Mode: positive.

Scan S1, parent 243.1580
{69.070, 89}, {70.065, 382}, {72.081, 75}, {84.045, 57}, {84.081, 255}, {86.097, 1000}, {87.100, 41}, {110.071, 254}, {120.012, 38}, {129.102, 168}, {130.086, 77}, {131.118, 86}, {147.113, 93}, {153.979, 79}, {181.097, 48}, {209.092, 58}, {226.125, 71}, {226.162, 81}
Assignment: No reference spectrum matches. No confident formula. By mass alone: 110.071 C5H8N3+, 86.097 C5H12N+, 84.081 C5H10N+, 72.081 C4H10N+, 70.065 C4H8N+, 69.070 C5H9+. Commonly read as 110.071 (histidine immonium), 86.097 (leucine or isoleucine immonium), 84.081 (lysine or pipecolate immonium), though other structures fit. tR 0.6 min.

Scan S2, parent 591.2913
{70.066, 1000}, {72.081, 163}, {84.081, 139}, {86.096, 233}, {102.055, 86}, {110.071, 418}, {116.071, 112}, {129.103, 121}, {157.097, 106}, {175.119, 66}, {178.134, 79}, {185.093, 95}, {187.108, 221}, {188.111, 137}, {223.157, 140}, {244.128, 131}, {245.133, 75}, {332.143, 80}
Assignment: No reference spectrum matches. No confident formula. By mass alone: 157.097 C7H13N2O2+, 129.103 C6H13N2O+, 116.071 C5H10NO2+, 110.071 C5H8N3+, 102.055 C4H8NO2+, 86.096 C5H12N+, 84.081 C5H10N+, 72.081 C4H10N+, 70.066 C4H8N+. Commonly read as 110.071 (histidine immonium), 86.096 (leucine or isoleucine immonium), 70.066 (proline immonium), though other structures fit. tR 1.2 min.

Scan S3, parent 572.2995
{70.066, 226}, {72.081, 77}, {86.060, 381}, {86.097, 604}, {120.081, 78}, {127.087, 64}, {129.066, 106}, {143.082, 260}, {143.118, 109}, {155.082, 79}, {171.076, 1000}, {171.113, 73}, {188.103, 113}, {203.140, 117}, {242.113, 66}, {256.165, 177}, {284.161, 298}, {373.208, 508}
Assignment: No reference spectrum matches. No confident formula. By mass alone: 171.076 C7H11N2O3+, 155.082 C7H11N2O2+, 143.118 C7H15N2O+, 143.082 C6H11N2O2+, 129.066 C5H9N2O2+, 127.087 C6H11N2O+, 120.081 C8H10N+, 86.097 C5H12N+, 86.060 C4H8NO+, 72.081 C4H10N+, 70.066 C4H8N+. Commonly read as 86.097 (leucine or isoleucine immonium), 70.066 (proline immonium), though other structures fit. tR 1.4 min.

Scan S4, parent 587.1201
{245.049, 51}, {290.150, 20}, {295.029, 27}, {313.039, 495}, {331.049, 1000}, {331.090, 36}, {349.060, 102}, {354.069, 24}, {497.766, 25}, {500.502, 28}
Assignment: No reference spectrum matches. Candidate ion formulas, none certain: C26H30NaO10P2+, score 0.15. tR 7.8 min.

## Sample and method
Acquired on: Q Exactive
Preparation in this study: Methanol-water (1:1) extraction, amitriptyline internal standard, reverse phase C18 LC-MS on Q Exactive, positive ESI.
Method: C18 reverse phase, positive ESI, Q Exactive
Run type: medium control
Setting: anaerobic
Medium: diluted BHI
Extract: methanol-water (1:1)
Treatment: phloretin
Time: 12 h
Dataset: Bacteroides thetaiotaomicron
Accession: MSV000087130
